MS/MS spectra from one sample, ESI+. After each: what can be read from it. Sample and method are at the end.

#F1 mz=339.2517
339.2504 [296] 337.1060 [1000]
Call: Tentative composition C18H36NaO4+. Much of the strong signal is not assigned to this ion. Observed at 4.3 min.

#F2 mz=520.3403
520.3397 [1000][precursor] 517.3022 [20] 503.3301 [22] 502.3311 [71][C26H49NO6P+ (loss of H2O)] 184.0724 [391][C5H15NO4P+] 104.1039 [131]
Call: C26H51NO7P+; most likely C26H50NO7P as [M+H]+. No structure assigned. Likely class: Glycerophospholipids. (p = 0.95). Observed at 4.3 min.

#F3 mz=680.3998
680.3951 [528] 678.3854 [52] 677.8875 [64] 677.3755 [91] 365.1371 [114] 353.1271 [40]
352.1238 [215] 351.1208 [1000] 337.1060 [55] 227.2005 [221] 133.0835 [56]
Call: Formula candidates: C36H58NO11+, score 0.23. Observed at 4.4 min.

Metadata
Organism or sample type: Homo sapiens
MS platform: maXis
Clinical group: healthy
Material: skin
Dataset: DrugMetabolism
Repository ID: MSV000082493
